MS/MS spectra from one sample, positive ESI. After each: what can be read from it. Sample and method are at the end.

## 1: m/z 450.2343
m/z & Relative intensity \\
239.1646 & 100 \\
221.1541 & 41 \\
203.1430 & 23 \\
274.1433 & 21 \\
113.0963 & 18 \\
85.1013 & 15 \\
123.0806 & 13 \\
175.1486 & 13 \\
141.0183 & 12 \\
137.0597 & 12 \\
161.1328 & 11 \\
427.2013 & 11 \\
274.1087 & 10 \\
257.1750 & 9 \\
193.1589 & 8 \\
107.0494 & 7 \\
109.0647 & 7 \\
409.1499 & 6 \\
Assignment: Tentative composition C20H36NO10+. Another ion of the same compound would help confirm this. Confidence 0.80. Collision energy 25.
Peak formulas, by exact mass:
  257.1750 C14H25O4+
  239.1646 C14H23O3+
  221.1541 C14H21O2+
  203.1430 C14H19O+
  193.1589 C13H21O+
  175.1486 C13H19+
  161.1328 C12H17+
  141.0183 C6H5O4+
  137.0597 C8H9O2+
  123.0806 C8H11O+
  113.0963 C7H13O+
  109.0647 C7H9O+
  107.0494 C7H7O+
  85.1013 C6H13+

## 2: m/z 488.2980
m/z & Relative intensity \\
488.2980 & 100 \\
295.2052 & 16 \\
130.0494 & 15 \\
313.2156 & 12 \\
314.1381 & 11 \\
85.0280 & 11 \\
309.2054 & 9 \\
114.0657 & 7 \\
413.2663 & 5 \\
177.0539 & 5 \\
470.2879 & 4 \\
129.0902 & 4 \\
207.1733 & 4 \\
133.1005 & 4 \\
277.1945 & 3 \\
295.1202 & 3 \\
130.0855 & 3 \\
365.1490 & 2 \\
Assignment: Precursor loses H2O to 470.2879, C2H5NO2 to 413.2663. Formula: undetermined. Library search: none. Collision energy 25.

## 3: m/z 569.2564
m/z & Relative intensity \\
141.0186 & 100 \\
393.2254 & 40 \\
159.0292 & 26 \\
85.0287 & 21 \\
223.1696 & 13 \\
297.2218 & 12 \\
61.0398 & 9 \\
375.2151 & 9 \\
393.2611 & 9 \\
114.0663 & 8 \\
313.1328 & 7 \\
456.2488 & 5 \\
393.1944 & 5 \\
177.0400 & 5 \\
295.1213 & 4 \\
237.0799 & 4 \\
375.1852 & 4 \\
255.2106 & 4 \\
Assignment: Precursor loses C6H8O6 to 393.2254. By mass alone: 159.0292 C6H7O5+, 141.0186 C6H5O4+, 114.0663 C4H8N3O+, 85.0287 C4H5O2+. Formula: undetermined. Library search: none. Collision energy 30.

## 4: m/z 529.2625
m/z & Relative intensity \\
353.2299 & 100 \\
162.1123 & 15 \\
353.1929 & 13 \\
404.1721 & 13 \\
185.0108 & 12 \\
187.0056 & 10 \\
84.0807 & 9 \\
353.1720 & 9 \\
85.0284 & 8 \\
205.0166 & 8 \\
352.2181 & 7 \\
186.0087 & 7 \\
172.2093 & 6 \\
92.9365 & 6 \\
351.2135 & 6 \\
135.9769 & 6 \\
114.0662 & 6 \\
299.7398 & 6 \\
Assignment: Precursor loses C6H8O6 to 353.2299. By mass alone: 162.1123 C7H16NO3+, 114.0662 C4H8N3O+, 85.0284 C4H5O2+, 84.0807 C5H10N+. Formula: undetermined. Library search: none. Collision energy 40.

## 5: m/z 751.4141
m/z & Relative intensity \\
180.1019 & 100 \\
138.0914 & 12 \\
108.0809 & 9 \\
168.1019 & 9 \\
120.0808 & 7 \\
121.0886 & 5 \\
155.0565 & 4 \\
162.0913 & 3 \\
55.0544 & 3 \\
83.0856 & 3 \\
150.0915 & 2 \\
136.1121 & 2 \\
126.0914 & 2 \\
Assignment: By mass alone: 138.0914 C8H12NO+, 120.0808 C8H10N+, 108.0809 C7H10N+. Formula: undetermined. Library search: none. Collision energy 60.

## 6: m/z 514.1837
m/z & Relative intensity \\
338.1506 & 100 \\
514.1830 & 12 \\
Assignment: Precursor loses C6H8O6 to 338.1506. Tentative formulas, best first: C26H32N3O4S2+ 0.11. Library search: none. Collision energy 25.

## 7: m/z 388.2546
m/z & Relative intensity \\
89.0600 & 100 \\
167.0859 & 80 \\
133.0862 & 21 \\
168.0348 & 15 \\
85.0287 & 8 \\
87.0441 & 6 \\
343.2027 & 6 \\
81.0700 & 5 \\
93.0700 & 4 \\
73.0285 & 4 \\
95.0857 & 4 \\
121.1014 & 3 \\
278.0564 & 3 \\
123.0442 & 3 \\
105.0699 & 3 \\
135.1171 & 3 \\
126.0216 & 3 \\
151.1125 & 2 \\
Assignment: Likely Octaethylene glycol, OCCOCCOCCOCCOCCOCCOCCOCCO (C16H34O9, [M+NH4]+). Confidence 0.84. Collision energy 40.
Peak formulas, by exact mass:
  167.0859 C13H11+
  133.0862 C6H13O3+ (piece *CCOCCOCCO)
  93.0700 C7H9+
  89.0600 C4H9O2+ (piece *CCOCCO)
  87.0441 C4H7O2+
  85.0287 C4H5O2+
  81.0700 C6H9+
Chance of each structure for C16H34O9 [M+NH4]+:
  Octaethylene glycol, OCCOCCOCCOCCOCCOCCOCCOCCO: 84%
  something else: 16%

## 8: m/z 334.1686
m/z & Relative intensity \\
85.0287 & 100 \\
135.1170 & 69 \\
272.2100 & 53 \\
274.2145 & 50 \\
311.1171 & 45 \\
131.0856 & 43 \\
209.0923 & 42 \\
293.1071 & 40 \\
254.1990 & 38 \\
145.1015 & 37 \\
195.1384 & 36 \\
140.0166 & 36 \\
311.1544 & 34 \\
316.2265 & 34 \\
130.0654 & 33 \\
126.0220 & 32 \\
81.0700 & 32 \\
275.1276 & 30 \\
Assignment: Tentative composition C15H28NO5S+. Confidence 0.54. Collision energy 25.
Peak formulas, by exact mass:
  195.1384 C12H19O2+
  145.1015 C11H13+
  140.0166 C6H6NOS+
  135.1170 C10H15+
  131.0856 C10H11+
  130.0654 C9H8N+
  126.0220 C2H8NO3S+
  85.0287 C4H5O2+
  81.0700 C6H9+

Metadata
Species named by the depositors: Homo sapiens
Study: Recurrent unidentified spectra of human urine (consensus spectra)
